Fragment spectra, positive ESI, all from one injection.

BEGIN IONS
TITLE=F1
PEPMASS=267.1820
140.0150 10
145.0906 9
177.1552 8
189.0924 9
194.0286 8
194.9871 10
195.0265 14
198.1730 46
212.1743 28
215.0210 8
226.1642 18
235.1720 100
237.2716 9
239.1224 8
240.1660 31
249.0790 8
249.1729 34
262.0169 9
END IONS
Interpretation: Losses from the precursor: H2O to 249.1729. No formula scored well. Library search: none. Eluted at 4.4 min.

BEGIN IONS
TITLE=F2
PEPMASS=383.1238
116.0728 8
120.0785 19
128.0511 14
128.0773 7
138.1492 7
146.0597 93 C9H8NO+
147.0628 15
174.0548 33 C10H8NO2+
192.0665 100 C10H10NO3+
193.0713 7
194.1108 8
228.0612 8
233.1335 10 C18H17+
265.1231 7 C18H17O2+
287.2704 8
362.2118 7
381.1677 11
381.2167 9
END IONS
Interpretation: Tentative composition C20H19N2O6+. Another ion of the same compound would help confirm this. Eluted at 2.5 min.

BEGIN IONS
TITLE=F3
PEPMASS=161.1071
84.0809 3
113.9671 5
118.9569 3
120.0670 3
128.1095 3
130.1013 3
132.0194 4
137.0663 5
137.9912 3
141.9583 8
143.0760 5
144.0263 3
144.0797 100 C10H10N+ loss of NH3
145.0823 13
147.0250 3
147.0421 4
159.0483 3
161.1086 13 precursor
END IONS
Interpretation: Tentative composition C10H13N2+. This spectrum alone may not be enough to confirm it. Eluted at 2.1 min.

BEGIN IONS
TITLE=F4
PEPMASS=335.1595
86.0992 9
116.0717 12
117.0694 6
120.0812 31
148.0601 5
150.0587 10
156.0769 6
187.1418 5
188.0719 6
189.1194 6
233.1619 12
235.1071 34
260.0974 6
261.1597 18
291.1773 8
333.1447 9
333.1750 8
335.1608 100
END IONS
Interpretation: Tentative composition C17H23N2O5+. Eluted at 2.3 min.

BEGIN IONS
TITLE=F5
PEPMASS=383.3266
117.1054 7
131.0856 9 C10H11+
135.1129 11 C5H15N2O2+
151.1504 9
188.0833 7
203.9356 7
226.0224 8
243.1939 11 C14H27O3+
334.6674 8
348.2895 51 C22H38NO2+ loss of H2O + NH3
349.2896 7
365.2719 11
365.3150 100 C22H41N2O2+ loss of H2O
366.3162 34
367.3174 8
381.2622 26
381.3100 23
383.3306 31 precursor
END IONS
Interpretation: Tentative composition C22H43N2O3+. Eluted at 5.2 min.

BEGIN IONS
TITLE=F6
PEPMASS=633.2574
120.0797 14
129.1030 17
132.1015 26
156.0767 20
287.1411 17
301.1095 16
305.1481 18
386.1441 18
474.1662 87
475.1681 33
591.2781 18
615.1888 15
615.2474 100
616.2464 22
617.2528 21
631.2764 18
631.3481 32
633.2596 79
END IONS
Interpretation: Losses from the precursor: H2O to 615.2474. Fragments with one fitting formula: 129.1030 C6H13N2O+. No formula scored well. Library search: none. Eluted at 3.6 min.

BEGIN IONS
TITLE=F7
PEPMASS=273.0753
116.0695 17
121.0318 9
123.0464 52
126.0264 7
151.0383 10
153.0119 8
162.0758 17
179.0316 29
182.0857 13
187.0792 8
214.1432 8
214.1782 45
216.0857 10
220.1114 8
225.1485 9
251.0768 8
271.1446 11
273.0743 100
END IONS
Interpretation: Tentative composition C15H13O5+. Some main peaks are unassigned, so the spectrum may be mixed. Eluted at 3.3 min.

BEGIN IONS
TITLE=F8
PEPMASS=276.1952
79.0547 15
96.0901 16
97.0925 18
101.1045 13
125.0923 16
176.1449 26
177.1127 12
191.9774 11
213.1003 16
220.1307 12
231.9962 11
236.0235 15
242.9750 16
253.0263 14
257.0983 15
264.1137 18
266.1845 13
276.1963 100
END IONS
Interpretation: Tentative composition C17H26NO2+. Some main peaks are unassigned, so the spectrum may be mixed. Eluted at 3.6 min.

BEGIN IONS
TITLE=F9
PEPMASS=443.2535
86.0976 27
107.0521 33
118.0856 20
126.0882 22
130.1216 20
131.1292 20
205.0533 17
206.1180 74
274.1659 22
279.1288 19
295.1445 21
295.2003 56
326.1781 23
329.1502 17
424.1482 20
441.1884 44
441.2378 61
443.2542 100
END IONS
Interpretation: Fragments with one fitting formula: 131.1292 C5H15N4+, 118.0856 C5H12NO2+. No formula scored well. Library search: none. Eluted at 3.4 min.

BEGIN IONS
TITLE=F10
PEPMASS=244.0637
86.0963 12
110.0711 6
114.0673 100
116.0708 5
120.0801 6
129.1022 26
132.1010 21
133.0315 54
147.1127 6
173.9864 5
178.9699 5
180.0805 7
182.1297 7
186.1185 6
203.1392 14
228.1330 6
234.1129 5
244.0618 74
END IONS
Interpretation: Fragments with one fitting formula: 120.0801 C8H10N+, 86.0963 C5H12N+. Ranked ion formulas (unconfirmed): C10H14NO4S+, score 0.26. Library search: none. Eluted at 2.0 min.

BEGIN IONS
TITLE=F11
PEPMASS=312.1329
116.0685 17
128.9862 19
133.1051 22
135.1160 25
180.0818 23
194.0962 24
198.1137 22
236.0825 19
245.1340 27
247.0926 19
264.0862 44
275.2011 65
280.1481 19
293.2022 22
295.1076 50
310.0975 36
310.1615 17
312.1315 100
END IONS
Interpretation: Losses from the precursor: NH3 to 295.1076. Fragments with one fitting formula: 135.1160 C10H15+. No formula scored well. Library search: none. Eluted at 3.9 min.

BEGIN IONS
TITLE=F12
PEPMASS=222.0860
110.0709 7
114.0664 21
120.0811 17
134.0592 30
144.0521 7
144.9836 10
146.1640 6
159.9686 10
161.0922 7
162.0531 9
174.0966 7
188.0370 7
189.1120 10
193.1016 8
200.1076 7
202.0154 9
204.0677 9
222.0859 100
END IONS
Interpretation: Fragments with one fitting formula: 120.0811 C8H10N+, 110.0709 C5H8N3+. Commonly read as 120.0811 (phenylalanine immonium), 110.0709 (histidine immonium), though other structures fit. Ranked ion formulas (unconfirmed): C10H12N3O3+, score 0.09. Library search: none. Eluted at 1.9 min.

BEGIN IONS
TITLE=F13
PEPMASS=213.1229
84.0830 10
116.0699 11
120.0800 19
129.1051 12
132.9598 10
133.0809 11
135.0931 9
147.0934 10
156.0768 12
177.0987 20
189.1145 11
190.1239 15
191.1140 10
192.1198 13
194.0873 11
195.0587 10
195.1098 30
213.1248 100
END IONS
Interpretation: Tentative composition C10H17N2O3+. Eluted at 1.8 min.

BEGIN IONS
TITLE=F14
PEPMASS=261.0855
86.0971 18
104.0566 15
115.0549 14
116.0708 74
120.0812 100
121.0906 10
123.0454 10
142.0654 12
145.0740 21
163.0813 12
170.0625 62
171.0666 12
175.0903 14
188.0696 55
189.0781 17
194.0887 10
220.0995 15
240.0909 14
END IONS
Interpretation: Tentative composition C13H13N2O4+. A better scan would help confirm this. Eluted at 2.2 min.

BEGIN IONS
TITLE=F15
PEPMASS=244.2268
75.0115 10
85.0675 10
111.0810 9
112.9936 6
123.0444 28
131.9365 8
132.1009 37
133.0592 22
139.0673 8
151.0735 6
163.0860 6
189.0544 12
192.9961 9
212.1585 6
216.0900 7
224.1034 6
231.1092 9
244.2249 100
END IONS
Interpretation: No formula scored well. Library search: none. Eluted at 4.6 min.

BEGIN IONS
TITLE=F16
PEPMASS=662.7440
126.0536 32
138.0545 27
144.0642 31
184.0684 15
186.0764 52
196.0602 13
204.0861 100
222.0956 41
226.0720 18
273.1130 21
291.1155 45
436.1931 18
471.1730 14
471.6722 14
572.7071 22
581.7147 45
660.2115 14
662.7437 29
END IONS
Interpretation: No formula scored well. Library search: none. Eluted at 1.8 min.

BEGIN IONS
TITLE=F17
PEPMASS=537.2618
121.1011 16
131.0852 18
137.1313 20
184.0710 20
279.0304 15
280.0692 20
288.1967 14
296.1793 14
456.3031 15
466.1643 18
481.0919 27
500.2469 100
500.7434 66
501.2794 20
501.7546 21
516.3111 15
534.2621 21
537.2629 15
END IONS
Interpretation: Fragments with one fitting formula: 131.0852 C10H11+, 121.1011 C9H13+. No formula scored well. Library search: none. Eluted at 5.8 min.

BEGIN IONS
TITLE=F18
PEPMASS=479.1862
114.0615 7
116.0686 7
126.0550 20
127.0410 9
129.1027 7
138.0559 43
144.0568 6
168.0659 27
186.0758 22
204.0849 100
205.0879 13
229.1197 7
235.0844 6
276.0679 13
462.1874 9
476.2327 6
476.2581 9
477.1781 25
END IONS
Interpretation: Ion C19H31N2O12+, likely [M+H]+ of C19H30N2O12; structure open. Eluted at 1.8 min.

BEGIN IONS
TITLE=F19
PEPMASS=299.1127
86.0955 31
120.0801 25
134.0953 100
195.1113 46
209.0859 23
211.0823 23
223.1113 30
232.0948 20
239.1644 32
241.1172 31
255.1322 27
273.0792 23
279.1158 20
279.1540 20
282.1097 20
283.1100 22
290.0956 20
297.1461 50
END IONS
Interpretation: Fragments with one fitting formula: 120.0801 C8H10N+, 86.0955 C5H12N+. Commonly read as 120.0801 (phenylalanine immonium), 86.0955 (leucine or isoleucine immonium), though other structures fit. No formula scored well. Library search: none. Eluted at 2.8 min.

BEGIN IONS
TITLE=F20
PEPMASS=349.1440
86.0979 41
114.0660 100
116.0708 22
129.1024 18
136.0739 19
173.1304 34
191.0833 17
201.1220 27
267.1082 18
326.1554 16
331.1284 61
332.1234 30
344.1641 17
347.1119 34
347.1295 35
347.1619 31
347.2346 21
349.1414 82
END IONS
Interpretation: Fragments with one fitting formula: 129.1024 C6H13N2O+, 116.0708 C5H10NO2+. No formula scored well. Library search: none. Eluted at 2.2 min.

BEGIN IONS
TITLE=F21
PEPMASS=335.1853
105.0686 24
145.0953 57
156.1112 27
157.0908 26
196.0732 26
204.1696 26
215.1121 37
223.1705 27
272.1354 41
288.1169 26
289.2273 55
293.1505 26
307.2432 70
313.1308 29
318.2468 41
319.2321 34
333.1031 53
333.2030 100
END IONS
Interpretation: No formula scored well. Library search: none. Eluted at 3.4 min.

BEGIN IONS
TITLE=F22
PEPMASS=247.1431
84.0819 9
90.8593 7
129.0686 16
130.0649 77 C9H8N+
131.0664 13
132.0811 8 C9H10N+
145.0684 15
153.0983 7
156.0802 70 C11H10N+ loss of C3H9NO2
157.0877 11 C11H11N+•
166.1219 6 C10H16NO+ loss of C4H3NO
174.0916 49 C11H12NO+ loss of C3H7NO
191.1159 9
206.1272 6
228.2903 6
229.1302 37
235.1048 8
247.1427 100 precursor
END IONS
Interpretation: Tentative composition C14H19N2O2+. A better scan would help confirm this. Eluted at 3.2 min.

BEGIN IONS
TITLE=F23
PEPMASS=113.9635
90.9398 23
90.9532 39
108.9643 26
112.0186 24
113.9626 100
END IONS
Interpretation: Reads as inorganic or metal-containing ion. Eluted at 4.3 min.

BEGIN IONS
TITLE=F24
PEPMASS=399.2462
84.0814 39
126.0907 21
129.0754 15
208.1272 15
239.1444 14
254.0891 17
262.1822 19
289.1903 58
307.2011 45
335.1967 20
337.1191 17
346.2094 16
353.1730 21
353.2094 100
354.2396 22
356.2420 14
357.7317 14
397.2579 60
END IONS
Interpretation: Losses from the precursor: HNCO to 356.2420. Fragments with one fitting formula: 84.0814 C5H10N+. Commonly read as 84.0814 (lysine or pipecolate immonium), though other structures fit. No formula scored well. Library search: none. Eluted at 3.6 min.

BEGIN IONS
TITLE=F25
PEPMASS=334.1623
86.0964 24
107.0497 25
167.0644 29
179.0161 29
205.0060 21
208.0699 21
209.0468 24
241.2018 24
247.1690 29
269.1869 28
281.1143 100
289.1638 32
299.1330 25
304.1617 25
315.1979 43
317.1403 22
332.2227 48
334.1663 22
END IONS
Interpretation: Tentative composition C18H24NO5+. A better scan would help confirm this. Some main peaks are unassigned, so the spectrum may be mixed. Eluted at 3.3 min.

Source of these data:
Species: Mus musculus
MS platform: maXis
Treatment: normal chow diet
Strain: C57Bl/6
Method: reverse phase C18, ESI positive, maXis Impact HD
Antibiotics: none
Material: feces
Time: 6 months
Genotype: wild type
Extract: ethanol-water (9:1)
Dataset: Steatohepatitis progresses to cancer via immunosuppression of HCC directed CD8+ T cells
